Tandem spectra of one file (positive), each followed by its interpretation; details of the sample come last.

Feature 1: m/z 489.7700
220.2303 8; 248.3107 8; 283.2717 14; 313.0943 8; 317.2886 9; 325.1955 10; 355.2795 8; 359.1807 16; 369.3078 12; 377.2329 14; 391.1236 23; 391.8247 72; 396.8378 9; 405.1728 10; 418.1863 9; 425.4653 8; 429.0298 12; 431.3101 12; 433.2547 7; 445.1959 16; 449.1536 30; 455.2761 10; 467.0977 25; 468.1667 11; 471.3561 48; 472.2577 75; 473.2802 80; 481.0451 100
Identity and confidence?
Likely inorganic or metal-containing ion. A better scan would help confirm this. RT = 226 s

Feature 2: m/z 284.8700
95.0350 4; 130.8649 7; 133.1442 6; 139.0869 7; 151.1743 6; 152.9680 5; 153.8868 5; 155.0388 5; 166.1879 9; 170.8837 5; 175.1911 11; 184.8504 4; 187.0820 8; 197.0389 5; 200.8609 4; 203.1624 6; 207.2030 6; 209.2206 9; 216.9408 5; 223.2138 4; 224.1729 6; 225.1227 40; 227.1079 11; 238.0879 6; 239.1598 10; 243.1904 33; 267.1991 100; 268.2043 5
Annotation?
Likely inorganic or metal-containing ion. A better scan would help confirm this. RT = 420 s

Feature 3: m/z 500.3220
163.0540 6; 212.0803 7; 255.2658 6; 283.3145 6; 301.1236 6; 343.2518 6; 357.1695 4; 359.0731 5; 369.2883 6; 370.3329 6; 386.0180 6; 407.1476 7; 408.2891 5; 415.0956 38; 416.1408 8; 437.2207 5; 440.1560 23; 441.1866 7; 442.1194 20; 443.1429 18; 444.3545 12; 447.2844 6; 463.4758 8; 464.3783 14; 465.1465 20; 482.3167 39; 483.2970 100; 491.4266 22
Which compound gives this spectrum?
Tentative composition C27H42N5O4+. RT = 437 s

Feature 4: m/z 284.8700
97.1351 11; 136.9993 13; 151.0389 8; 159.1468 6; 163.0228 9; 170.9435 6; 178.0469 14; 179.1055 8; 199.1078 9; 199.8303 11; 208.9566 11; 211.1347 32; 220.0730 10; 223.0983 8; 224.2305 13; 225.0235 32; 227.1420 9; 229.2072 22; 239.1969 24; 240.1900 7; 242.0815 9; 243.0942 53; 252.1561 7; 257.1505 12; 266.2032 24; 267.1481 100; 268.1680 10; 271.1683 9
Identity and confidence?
Likely inorganic or metal-containing ion. A better scan would help confirm this. RT = 495 s

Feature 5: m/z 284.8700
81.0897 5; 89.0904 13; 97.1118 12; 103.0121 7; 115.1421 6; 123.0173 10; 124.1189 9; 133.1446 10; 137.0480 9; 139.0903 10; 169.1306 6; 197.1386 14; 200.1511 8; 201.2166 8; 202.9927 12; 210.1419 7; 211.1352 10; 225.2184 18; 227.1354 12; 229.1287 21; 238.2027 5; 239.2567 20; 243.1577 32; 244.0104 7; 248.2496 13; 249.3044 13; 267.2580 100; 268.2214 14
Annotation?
Likely inorganic or metal-containing ion. A better scan would help confirm this. RT = 545 s

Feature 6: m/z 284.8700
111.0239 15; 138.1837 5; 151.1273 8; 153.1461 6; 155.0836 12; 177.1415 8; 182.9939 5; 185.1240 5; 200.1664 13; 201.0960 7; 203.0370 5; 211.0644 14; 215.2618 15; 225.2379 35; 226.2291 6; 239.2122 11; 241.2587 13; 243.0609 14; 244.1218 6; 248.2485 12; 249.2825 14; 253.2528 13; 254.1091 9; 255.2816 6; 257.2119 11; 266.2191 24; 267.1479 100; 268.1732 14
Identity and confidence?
Likely inorganic or metal-containing ion. A better scan would help confirm this. RT = 737 s

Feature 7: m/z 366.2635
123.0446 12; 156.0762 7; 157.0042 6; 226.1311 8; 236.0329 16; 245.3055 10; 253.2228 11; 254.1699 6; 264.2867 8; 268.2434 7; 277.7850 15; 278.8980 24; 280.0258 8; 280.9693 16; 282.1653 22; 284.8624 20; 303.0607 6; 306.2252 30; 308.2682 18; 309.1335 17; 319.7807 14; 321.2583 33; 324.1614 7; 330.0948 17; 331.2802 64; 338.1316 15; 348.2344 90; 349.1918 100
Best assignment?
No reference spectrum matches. No confident formula. Small ions: 156.0762 C6H10N3O2+, 123.0446 C7H7O2+. RT = 770 s

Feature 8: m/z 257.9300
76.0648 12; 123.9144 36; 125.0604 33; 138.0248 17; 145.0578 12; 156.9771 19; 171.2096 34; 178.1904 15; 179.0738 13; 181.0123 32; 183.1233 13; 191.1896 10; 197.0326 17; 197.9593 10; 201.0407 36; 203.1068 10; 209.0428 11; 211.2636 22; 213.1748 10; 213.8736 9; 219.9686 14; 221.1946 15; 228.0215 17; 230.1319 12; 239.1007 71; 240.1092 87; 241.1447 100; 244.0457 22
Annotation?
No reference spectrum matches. No confident formula. RT = 823 s

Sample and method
Mass spectrometer: LTQ Velos ETD
Method: LC-MS/MS lipidomics, positive mode
Run type: blank
Title: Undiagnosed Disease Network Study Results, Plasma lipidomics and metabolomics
